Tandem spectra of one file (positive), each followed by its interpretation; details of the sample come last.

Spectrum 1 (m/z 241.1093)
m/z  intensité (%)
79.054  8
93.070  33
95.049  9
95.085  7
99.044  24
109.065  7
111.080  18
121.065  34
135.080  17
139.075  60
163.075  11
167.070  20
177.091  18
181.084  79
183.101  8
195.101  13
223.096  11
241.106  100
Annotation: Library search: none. Formula: undetermined. Fragments with one fitting formula: 121.065 C8H9O+, 111.080 C7H11O+, 109.065 C7H9O+, 95.085 C7H11+, 95.049 C6H7O+, 93.070 C7H9+, 79.054 C6H7+. It comes off at 115 s.

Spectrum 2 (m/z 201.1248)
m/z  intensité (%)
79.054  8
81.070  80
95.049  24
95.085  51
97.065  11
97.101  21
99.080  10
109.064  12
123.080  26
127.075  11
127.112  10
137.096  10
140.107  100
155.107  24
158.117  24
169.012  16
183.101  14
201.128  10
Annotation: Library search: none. Formula: undetermined. Fragments with one fitting formula: 158.117 C8H16NO2+, 155.107 C9H15O2+, 140.107 C8H14NO+, 137.096 C9H13O+, 127.112 C8H15O+, 99.080 C6H11O+, 97.101 C7H13+, 97.065 C6H9O+, 95.085 C7H11+, 95.049 C6H7O+, 81.070 C6H9+, 79.054 C6H7+. It comes off at 116 s.

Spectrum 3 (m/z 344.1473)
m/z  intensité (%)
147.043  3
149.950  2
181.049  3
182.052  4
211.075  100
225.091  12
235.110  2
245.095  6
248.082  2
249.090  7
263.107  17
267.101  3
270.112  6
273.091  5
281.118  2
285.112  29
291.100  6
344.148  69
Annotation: Best ion formula, uncertain: C19H22NO5+. It comes off at 113 s.
Peak formulas, by exact mass: 344.148 C19H22NO5+ precursor | 291.100 C19H15O3+ (2 H2O + NH3 lost) | 285.112 C17H17O4+ (C2H5NO lost) | 273.091 C19H13O2+ (H9NO3 lost) | 270.112 C16H16NO3+ (C3H6O2 lost) | 263.107 C18H15O2+ (CH7NO3 lost) | 249.090 C17H13O2+ (C2H9NO3 lost) | 245.095 C18H13O+ (CH9NO4 lost) | 225.091 C15H13O2+ (C4H9NO3 lost) | 211.075 C14H11O2+ (C5H11NO3 lost)

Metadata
Source given for the study: Homo sapiens
Acquired on: Q Exactive
Setting: house
Extract: ethanol
Material: surface swab
Study: Homechem LCMS data
